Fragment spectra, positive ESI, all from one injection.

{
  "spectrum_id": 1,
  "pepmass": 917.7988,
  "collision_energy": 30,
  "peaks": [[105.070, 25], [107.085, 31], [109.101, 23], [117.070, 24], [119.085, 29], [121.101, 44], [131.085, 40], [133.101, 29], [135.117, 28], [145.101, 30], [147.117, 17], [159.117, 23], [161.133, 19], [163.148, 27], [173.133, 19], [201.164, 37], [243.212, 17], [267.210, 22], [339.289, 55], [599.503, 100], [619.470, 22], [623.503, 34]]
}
Tentative composition C57H106NO7+. RT = 1214 s

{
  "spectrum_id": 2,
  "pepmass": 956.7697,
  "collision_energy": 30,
  "peaks": [[105.070, 41, "C8H9+"], [107.085, 31, "C8H11+"], [109.101, 41, "C8H13+"], [117.070, 52, "C9H9+"], [119.085, 43, "C9H11+"], [121.101, 42, "C9H13+"], [129.070, 23, "C10H9+"], [131.086, 73, "C10H11+"], [133.102, 49, "C10H13+"], [143.086, 33, "C11H11+"], [145.102, 58, "C11H13+"], [147.117, 29, "C11H15+"], [159.116, 24, "C12H15+"], [171.116, 33, "C13H15+"], [173.133, 44, "C13H17+"], [201.164, 72, "C15H21+"], [267.209, 33, "C20H27+"], [285.222, 23, "C20H29O+"], [353.307, 79, "C25H39N+•"], [359.261, 26, "C26H33N+•"], [637.513, 100], [798.243, 24]]
}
The ion is C62H102NO6+. Likely class: Glycerolipids. RT = 1218 s

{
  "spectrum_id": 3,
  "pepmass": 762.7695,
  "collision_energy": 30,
  "peaks": [[88.112, 100, "C5H14N+"], [102.128, 76, "C6H16N+"], [130.960, 22], [589.121, 24]]
}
Tentative composition C50H100NO3+. A better scan would help confirm this. RT = 1215 s

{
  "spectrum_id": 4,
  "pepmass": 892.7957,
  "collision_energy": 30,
  "peaks": [[95.085, 72, "C7H11+"], [97.101, 34, "C7H13+"], [107.086, 33, "C8H11+"], [109.101, 49, "C8H13+"], [117.070, 31, "C9H9+"], [119.086, 34, "C9H11+"], [121.101, 47, "C9H13+"], [123.117, 27, "C9H15+"], [131.086, 35, "C10H11+"], [133.102, 35, "C10H13+"], [135.117, 40, "C10H15+"], [159.117, 38, "C12H15+"], [201.164, 51, "C15H21+"], [313.275, 40, "C22H35N+•"], [573.487, 100], [575.507, 27], [577.518, 74, "C37H69O4+"], [593.516, 34], [597.488, 27], [605.521, 48], [607.528, 36, "C38H71O5+"], [619.537, 28]]
}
Tentative composition C55H106NO7+. A better scan would help confirm this. The spectrum may be mixed. RT = 1219 s

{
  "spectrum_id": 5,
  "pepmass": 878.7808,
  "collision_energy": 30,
  "peaks": [[95.086, 100, "C7H11+"], [109.102, 52, "C8H13+"], [111.116, 42, "C8H15+"], [121.101, 47, "C9H13+"], [123.118, 57, "C9H15+"], [167.105, 41], [222.785, 44], [563.503, 98, "C36H67O4+"], [575.507, 51], [577.494, 88], [579.503, 66], [591.536, 43], [593.515, 57], [605.520, 65]]
}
The ion is C54H104NO7+. A better scan would help confirm this. RT = 1214 s

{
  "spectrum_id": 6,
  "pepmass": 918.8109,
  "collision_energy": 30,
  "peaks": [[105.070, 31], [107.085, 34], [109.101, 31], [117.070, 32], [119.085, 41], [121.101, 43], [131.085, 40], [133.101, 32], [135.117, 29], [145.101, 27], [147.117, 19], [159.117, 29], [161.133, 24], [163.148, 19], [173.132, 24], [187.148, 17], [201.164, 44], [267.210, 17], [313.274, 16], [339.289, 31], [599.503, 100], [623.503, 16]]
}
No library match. Formula: undetermined. Low-mass fragments fit 173.132 C13H17+, 163.148 C12H19+, 161.133 C12H17+, 159.117 C12H15+, 147.117 C11H15+, 145.101 C11H13+, 135.117 C10H15+, 133.101 C10H13+, 131.085 C10H11+, 121.101 C9H13+, 119.085 C9H11+, 117.070 C9H9+, 109.101 C8H13+, 107.085 C8H11+, 105.070 C8H9+. The spectrum may be mixed. RT = 1217 s

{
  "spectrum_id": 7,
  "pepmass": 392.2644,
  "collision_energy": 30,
  "peaks": [[57.070, 10, "C4H9+"], [58.073, 3], [71.085, 11, "C5H11+"], [72.089, 3], [74.097, 3], [88.112, 17, "C5H14N+"], [101.009, 3], [149.023, 100, "C8H5O3+"], [150.027, 38], [167.034, 7, "C8H7O4+"], [168.038, 5], [259.316, 3]]
}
Tentative composition C19H38NO7+. Another ion of the same compound would help confirm this. The spectrum may be mixed. RT = 1219 s

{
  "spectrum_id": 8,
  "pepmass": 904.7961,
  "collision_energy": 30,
  "peaks": [[95.085, 52, "C7H11+"], [97.101, 13, "C7H13+"], [107.086, 12, "C8H11+"], [109.101, 23, "C8H13+"], [111.116, 18, "C8H15+"], [119.086, 12, "C9H11+"], [121.101, 27, "C9H13+"], [123.117, 23, "C9H15+"], [135.117, 23, "C10H15+"], [149.132, 16, "C11H17+"], [151.148, 17, "C11H19+"], [163.148, 13, "C12H19+"], [325.275, 14], [339.288, 14], [505.426, 13], [587.506, 22], [589.519, 100, "C38H69O4+"], [591.533, 21, "C38H71O4+"], [601.522, 39], [603.530, 12], [605.511, 33, "C38H69O5+"], [619.527, 46]]
}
Tentative composition C56H106NO7+. RT = 1217 s

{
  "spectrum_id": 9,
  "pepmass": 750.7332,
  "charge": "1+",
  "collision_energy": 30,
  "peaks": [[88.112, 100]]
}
Tentative composition C48H96NO4+. A better scan would help confirm this. RT = 1216 s

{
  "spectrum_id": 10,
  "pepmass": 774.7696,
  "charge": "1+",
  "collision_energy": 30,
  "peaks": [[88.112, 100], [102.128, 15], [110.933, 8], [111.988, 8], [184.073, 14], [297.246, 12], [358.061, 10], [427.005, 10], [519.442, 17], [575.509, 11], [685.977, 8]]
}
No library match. Formula: undetermined. Low-mass fragments fit 102.128 C6H16N+, 88.112 C5H14N+. RT = 1214 s

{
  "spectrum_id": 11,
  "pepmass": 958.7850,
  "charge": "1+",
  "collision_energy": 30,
  "peaks": [[105.069, 45, "C8H9+"], [109.102, 65], [117.070, 78, "C9H9+"], [131.086, 100, "C10H11+"], [133.102, 78, "C10H13+"], [147.116, 61, "C11H15+"], [201.163, 94, "C15H21+"], [310.312, 79], [354.307, 64], [551.541, 68, "C39H69N+•"], [632.326, 46], [638.526, 51, "C42H70O4+•"], [639.528, 53], [816.665, 46]]
}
Tentative composition C62H104NO6+. RT = 1216 s

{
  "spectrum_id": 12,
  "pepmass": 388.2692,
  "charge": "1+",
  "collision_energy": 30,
  "peaks": [[74.096, 10, "C4H12N+"], [88.112, 100, "C5H14N+"], [102.128, 22, "C6H16N+"], [283.098, 8]]
}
Tentative composition C20H38NO6+. A better scan would help confirm this. RT = 1217 s

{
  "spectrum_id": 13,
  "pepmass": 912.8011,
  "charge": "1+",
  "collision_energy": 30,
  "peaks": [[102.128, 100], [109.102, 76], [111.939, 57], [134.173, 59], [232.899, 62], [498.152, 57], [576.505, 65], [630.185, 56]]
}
Tentative composition C58H106NO6+. RT = 1218 s

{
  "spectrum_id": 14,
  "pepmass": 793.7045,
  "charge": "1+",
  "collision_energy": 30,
  "peaks": [[87.036, 26], [90.042, 25], [93.045, 24, "C5H5N2+"], [95.085, 51, "C7H11+"], [109.102, 43, "C8H13+"], [123.117, 27, "C9H15+"], [132.138, 25, "C7H18NO+"], [143.115, 21], [484.740, 26], [496.446, 56], [509.449, 32], [534.460, 68], [535.467, 100, "C29H63N2O6+"], [536.476, 31], [562.492, 30], [563.497, 34, "C31H67N2O6+"]]
}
Tentative composition C48H93N2O6+. Another ion of the same compound would help confirm this. RT = 1217 s

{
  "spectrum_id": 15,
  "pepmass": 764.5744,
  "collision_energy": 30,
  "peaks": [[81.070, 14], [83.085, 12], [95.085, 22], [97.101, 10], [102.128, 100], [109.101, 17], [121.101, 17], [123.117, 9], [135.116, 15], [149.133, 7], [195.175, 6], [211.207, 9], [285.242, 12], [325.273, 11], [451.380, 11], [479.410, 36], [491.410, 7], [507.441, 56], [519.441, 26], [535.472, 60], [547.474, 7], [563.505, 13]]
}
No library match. Formula: undetermined. Low-mass fragments fit 149.133 C11H17+, 135.116 C10H15+, 123.117 C9H15+, 121.101 C9H13+, 109.101 C8H13+, 102.128 C6H16N+, 97.101 C7H13+, 95.085 C7H11+, 83.085 C6H11+, 81.070 C6H9+. The spectrum may be mixed. RT = 1214 s

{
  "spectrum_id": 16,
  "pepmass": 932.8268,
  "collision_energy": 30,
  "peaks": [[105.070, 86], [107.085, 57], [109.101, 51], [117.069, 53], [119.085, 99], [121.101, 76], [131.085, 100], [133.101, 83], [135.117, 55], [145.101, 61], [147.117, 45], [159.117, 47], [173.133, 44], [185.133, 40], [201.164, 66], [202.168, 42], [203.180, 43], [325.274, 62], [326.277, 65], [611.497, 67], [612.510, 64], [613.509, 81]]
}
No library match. Formula: undetermined. Low-mass fragments fit 173.133 C13H17+, 159.117 C12H15+, 147.117 C11H15+, 135.117 C10H15+, 133.101 C10H13+, 131.085 C10H11+, 121.101 C9H13+, 119.085 C9H11+, 117.069 C9H9+, 109.101 C8H13+, 107.085 C8H11+, 105.070 C8H9+. The spectrum may be mixed. RT = 1217 s

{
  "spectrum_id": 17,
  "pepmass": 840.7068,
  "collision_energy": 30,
  "peaks": [[95.085, 46, "C7H11+"], [98.046, 24], [121.101, 31, "C9H13+"], [555.444, 41], [575.505, 100, "C40H65NO+•"]]
}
Tentative composition C53H94NO6+. RT = 1218 s

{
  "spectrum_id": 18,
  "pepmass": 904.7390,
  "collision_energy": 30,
  "peaks": [[95.086, 61, "C7H11+"], [97.101, 27, "C7H13+"], [102.128, 25], [107.085, 18, "C8H11+"], [109.101, 77, "C8H13+"], [121.101, 24, "C9H13+"], [123.117, 19, "C9H15+"], [134.155, 16], [135.117, 27, "C10H15+"], [137.132, 17, "C10H17+"], [149.133, 32, "C11H17+"], [339.289, 23, "C21H39O3+"], [532.601, 16], [536.039, 17], [587.502, 31, "C38H67O4+"], [589.523, 83], [591.514, 62, "C41H67O2+"], [601.522, 21, "C42H67NO+•"], [603.536, 49, "C42H69NO+•"], [605.516, 100, "C41H67NO2+•"], [617.546, 40], [619.533, 58, "C42H69NO2+•"]]
}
Tentative composition C58H98NO6+. The spectrum may be mixed. RT = 1219 s

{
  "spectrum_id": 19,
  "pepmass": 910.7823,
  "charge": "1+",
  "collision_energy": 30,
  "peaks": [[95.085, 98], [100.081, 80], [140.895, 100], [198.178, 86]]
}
Tentative composition C58H104NO6+. A better scan would help confirm this. RT = 1214 s

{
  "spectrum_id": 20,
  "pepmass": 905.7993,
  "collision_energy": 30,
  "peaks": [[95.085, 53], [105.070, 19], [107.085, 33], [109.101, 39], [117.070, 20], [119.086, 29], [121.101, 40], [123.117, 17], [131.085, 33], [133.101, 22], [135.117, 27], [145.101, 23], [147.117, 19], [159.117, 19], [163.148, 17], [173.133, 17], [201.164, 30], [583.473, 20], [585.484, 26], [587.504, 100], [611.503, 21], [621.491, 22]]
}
The ion is C56H106NO7+. Likely class: Glycerolipids. What was isolated is the M+1 isotope of that ion. RT = 1218 s

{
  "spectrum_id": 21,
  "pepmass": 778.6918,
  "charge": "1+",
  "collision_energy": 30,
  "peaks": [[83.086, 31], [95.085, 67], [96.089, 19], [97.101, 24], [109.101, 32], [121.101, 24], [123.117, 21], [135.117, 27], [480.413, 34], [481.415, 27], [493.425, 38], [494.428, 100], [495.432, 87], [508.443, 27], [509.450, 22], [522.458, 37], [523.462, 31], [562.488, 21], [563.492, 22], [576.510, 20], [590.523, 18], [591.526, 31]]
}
The ion is C48H92NO6+. RT = 1217 s

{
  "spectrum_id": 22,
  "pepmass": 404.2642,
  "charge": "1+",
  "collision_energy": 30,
  "peaks": [[62.052, 8], [74.096, 12, "C4H12N+"], [88.112, 100, "C5H14N+"], [102.128, 30, "C6H16N+"]]
}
Tentative composition C20H38NO7+. A better scan would help confirm this. RT = 1218 s

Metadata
Mass spectrometer: Thermo Orbitrap ID-X Tribrid
Method: positive mode lipidomics, C18
Run type: pooled QC
Run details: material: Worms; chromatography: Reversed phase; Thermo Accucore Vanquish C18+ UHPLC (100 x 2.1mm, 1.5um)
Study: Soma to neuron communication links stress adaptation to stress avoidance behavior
